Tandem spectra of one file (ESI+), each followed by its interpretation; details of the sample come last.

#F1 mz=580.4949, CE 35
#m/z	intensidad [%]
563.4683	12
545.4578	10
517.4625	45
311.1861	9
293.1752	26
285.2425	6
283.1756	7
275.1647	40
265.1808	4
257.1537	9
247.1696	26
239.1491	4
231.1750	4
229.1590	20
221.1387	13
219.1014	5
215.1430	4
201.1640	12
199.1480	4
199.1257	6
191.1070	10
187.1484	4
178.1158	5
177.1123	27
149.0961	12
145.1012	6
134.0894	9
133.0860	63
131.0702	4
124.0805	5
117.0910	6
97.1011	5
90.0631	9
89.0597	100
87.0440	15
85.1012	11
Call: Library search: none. No formula scored well. Small ions: 149.0961 C10H13O+, 145.1012 C11H13+, 117.0910 C6H13O2+, 97.1011 C7H13+, 89.0597 C4H9O2+, 87.0440 C4H7O2+, 85.1012 C6H13+. Possible markers: 89.0597 (polyethylene glycol unit). The spectrum may be mixed. Eluted at 7.0 min.

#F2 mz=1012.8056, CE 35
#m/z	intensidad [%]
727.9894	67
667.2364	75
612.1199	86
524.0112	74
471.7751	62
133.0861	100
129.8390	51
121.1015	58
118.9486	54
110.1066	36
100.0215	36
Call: Ion formula probably C58H110NO12+. A better scan would help confirm this. Some main peaks are unassigned, so the spectrum may be mixed. Eluted at 7.0 min.

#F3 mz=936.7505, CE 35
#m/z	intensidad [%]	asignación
911.8251	27
867.7061	80
849.6960	28
645.4705	45
627.4607	50
614.4920	27	C39H66O5+•
611.4662	34
605.4791	66	C37H65O6+
601.4478	30
591.5004	53	C37H67O5+
589.4842	100	C37H65O5+
587.4688	31	C37H63O5+
575.5032	29	C37H67O4+
573.4902	67	C37H65O4+
465.3586	29	C28H49O5+
336.2439	21	C24H32O+•
313.2740	46	C19H37O3+
293.2117	91	C18H29O3+
279.2314	28	C18H31O2+
277.2165	85	C18H29O2+
275.2009	64	C18H27O2+
261.2200	37
259.2064	23	C18H27O+
179.1443	30
161.1325	24	C12H17+
159.1167	28	C12H15+
157.1016	24	C12H13+
149.1328	30	C11H17+
147.1165	24	C11H15+
135.1169	25	C10H15+
133.1013	41
121.1014	47	C9H13+
109.1013	51	C8H13+
107.0855	24	C8H11+
97.1012	21	C7H13+
95.0855	74	C7H11+
Call: Ion formula probably C55H102NO10+. Eluted at 7.1 min.

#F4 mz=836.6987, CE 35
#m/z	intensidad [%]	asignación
601.5215	26	C39H69O4+
517.3891	19
493.3915	50
491.3744	39	C30H51O5+
473.2704	10
406.9971	11
304.9215	11
221.1387	18
199.1249	9
177.1124	50
175.0965	11	C8H15O4+
134.0895	8
133.0860	81
131.0701	12	C6H11O3+
124.0809	9
117.0911	12	C6H13O2+
114.1311	7
109.1012	10	C8H13+
97.1013	7	C7H13+
95.0854	10	C7H11+
89.0597	100
Call: Ion formula probably C50H94NO8+. The spectrum may be mixed. Eluted at 7.1 min.

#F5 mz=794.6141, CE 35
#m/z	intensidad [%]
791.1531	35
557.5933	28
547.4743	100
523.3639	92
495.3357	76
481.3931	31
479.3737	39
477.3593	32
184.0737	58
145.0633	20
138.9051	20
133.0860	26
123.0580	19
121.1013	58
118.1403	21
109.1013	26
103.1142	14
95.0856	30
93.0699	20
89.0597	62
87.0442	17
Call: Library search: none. No formula scored well. Small ions: 121.1013 C9H13+, 109.1013 C8H13+, 95.0856 C7H11+, 93.0699 C7H9+, 89.0597 C4H9O2+, 87.0442 C4H7O2+. Possible markers: 89.0597 (polyethylene glycol unit). The spectrum may be mixed. Eluted at 7.1 min.

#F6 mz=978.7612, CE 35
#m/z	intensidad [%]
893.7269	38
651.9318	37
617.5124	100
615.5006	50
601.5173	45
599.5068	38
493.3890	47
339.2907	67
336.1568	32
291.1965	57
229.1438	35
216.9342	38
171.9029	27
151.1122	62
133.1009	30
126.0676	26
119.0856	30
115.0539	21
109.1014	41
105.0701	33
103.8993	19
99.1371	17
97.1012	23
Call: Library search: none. No formula scored well. Small ions: 151.1122 C10H15O+, 119.0856 C9H11+, 115.0539 C9H7+, 109.1014 C8H13+, 105.0701 C8H9+, 97.1012 C7H13+. Eluted at 7.1 min.

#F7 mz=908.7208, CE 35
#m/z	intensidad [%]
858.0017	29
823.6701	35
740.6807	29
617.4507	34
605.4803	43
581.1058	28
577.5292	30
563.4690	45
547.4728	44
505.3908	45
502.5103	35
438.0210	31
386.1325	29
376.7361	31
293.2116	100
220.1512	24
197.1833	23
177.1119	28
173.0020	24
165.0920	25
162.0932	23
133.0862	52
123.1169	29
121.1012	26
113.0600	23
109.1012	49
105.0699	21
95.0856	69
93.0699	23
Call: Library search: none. No formula scored well. Small ions: 123.1169 C9H15+, 121.1012 C9H13+, 113.0600 C6H9O2+, 109.1012 C8H13+, 105.0699 C8H9+, 95.0856 C7H11+, 93.0699 C7H9+. Eluted at 7.1 min.

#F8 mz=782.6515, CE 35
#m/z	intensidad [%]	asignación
575.5057	43	C37H67O4+
565.4125	11
561.3511	6
547.4017	11
537.3778	11
521.4583	23	C33H61O4+
519.3677	9
513.4474	7
511.3666	15
509.3795	7
509.3435	6
508.3726	9
493.3539	7
491.3752	85
483.3343	9
468.3772	8
467.3749	100	C28H51O5+
463.3461	11
313.2754	7
283.1552	7	C15H23O5+
275.9711	5
263.2373	13	C18H31O+
245.2276	6
229.1436	8	C12H21O4+
227.1277	8	C12H19O4+
181.1228	8	C11H17O2+
173.1175	6	C9H17O3+
149.1324	5	C11H17+
147.1169	5	C11H15+
135.1168	7	C10H15+
123.1169	5	C9H15+
121.1014	10	C9H13+
109.1013	27	C8H13+
95.0856	21	C7H11+
93.0700	4	C7H9+
89.0597	4
Call: Ion formula probably C46H88NO8+. Eluted at 7.1 min.

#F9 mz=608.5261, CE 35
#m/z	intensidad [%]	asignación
608.5233	23	C37H70NO5+ (precursor)
591.3632	12
573.4805	11
563.5527	15
545.5125	13
520.2219	13
517.4633	14	C34H61O3+
497.8770	10
396.8188	12
327.3389	12
310.3115	12	C20H40NO+
306.1843	12
282.2795	62	C18H36NO+
265.2724	17
264.0695	12
213.7520	11
177.1122	26
133.0861	99
118.0580	10
89.0597	100
87.0442	12	C4H7O2+
Call: Ion formula probably C37H70NO5+. The spectrum may be mixed. Eluted at 7.1 min.

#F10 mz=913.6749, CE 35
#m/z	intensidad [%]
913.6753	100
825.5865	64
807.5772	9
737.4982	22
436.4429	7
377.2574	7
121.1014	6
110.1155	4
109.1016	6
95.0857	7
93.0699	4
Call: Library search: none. No formula scored well. Small ions: 121.1014 C9H13+, 109.1016 C8H13+, 95.0857 C7H11+, 93.0699 C7H9+. Eluted at 7.1 min.

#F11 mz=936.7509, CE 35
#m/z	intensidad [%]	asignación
883.7042	32	C55H95O8+
867.7098	90
849.6967	53
645.4734	61
627.4619	60
611.4675	57
605.4786	62	C37H65O6+
601.4485	27
591.4985	74	C37H67O5+
589.4844	100	C37H65O5+
587.4674	60	C37H63O5+
575.5026	48	C37H67O4+
573.4882	85	C37H65O4+
545.3846	26
467.3751	28	C28H51O5+
465.3607	38	C31H47NO2+•
313.2742	49	C19H37O3+
293.2115	77	C18H29O3+
277.2166	72	C18H29O2+
275.2009	72	C18H27O2+
261.2216	44	C18H29O+
259.2065	27	C18H27O+
243.2117	30	C18H27+
173.1327	26	C13H17+
151.1119	40	C10H15O+
145.1014	44	C11H13+
135.1169	37	C10H15+
133.1012	39
131.0857	32	C10H11+
123.1170	27	C9H15+
121.1012	57	C9H13+
119.0856	49	C9H11+
109.1012	66	C8H13+
107.0856	45	C8H11+
105.0699	41	C8H9+
95.0855	90	C7H11+
Call: Ion formula probably C55H102NO10+. Eluted at 7.1 min.

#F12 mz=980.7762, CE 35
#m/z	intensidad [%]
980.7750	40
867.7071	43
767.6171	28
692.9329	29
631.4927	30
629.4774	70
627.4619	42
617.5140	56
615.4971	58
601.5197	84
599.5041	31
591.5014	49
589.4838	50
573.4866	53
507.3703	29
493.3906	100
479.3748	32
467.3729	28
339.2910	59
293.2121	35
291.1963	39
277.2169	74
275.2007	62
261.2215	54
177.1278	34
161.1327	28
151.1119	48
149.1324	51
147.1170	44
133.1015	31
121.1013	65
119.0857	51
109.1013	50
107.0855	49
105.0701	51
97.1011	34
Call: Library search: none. No formula scored well. Small ions: 161.1327 C12H17+, 151.1119 C10H15O+, 149.1324 C11H17+, 147.1170 C11H15+, 121.1013 C9H13+, 119.0857 C9H11+, 109.1013 C8H13+, 107.0855 C8H11+, 105.0701 C8H9+, 97.1011 C7H13+. Eluted at 7.1 min.

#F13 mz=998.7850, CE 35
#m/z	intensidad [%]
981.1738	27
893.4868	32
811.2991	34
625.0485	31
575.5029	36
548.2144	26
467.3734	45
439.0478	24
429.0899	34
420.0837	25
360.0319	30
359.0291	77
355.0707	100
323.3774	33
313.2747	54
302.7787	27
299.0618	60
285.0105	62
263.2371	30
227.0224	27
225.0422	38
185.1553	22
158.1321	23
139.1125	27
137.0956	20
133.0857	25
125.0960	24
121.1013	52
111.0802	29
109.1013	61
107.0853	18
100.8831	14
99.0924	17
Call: Reads as siloxane background ion. A better scan would help confirm this. Eluted at 7.1 min.

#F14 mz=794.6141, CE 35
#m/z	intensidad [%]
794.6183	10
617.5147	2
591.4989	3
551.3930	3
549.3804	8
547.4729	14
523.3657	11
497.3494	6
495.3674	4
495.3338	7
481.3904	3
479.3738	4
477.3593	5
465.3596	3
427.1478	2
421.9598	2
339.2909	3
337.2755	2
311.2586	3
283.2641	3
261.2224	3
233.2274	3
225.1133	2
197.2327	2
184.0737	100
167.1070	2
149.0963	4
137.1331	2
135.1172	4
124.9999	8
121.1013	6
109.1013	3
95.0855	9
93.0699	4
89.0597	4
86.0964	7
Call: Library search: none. No formula scored well. Small ions: 121.1013 C9H13+, 95.0855 C7H11+, 86.0964 C5H12N+. Eluted at 7.1 min.

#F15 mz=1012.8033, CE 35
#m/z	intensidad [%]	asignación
867.7098	55
849.6970	34	C55H93O6+
836.2925	31
778.1321	32
767.6215	40	C42H87O11+
753.6046	46
743.5917	32
673.7372	31
589.4860	82
573.4882	55	C37H65O4+
467.3744	41	C28H51O5+
339.2918	38	C24H37N+•
329.0504	30	C13H13O10+
293.2118	33	C18H29O3+
277.2165	100	C18H29O2+
259.2053	41	C18H27O+
239.2366	36	C16H31O+
230.1632	27
204.9401	30
189.1123	39	C9H17O4+
177.1284	29	C12H17O+
172.9810	23
159.1170	25	C12H15+
151.1121	41	C10H15O+
147.1170	55	C11H15+
145.1020	26	C11H13+
135.1169	50	C10H15+
133.1011	46
133.0860	66
131.0859	23	C10H11+
123.1166	30	C9H15+
121.1011	23	C9H13+
119.0856	40	C9H11+
109.1012	79	C8H13+
107.0852	27	C8H11+
105.0699	73	C8H9+
Call: Ion formula probably C58H110NO12+. A better scan would help confirm this. Eluted at 7.1 min.

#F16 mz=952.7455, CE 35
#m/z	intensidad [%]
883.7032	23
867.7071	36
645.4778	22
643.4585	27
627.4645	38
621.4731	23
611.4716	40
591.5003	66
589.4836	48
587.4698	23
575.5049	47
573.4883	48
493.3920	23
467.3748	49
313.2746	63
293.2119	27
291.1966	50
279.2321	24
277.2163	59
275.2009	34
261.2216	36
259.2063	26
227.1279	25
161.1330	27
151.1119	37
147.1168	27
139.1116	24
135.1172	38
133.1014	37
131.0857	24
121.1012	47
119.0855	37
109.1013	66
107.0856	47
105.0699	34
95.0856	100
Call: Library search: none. No formula scored well. Small ions: 161.1330 C12H17+, 151.1119 C10H15O+, 147.1168 C11H15+, 139.1116 C9H15O+, 135.1172 C10H15+, 131.0857 C10H11+, 121.1012 C9H13+, 119.0855 C9H11+, 109.1013 C8H13+, 107.0856 C8H11+, 105.0699 C8H9+, 95.0856 C7H11+. Eluted at 7.1 min.

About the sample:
Mass spectrometer: Obitrap ID-X Tribrid
Run type: pooled QC
Method: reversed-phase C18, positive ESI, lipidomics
Sample metadata: material: Bone
Title: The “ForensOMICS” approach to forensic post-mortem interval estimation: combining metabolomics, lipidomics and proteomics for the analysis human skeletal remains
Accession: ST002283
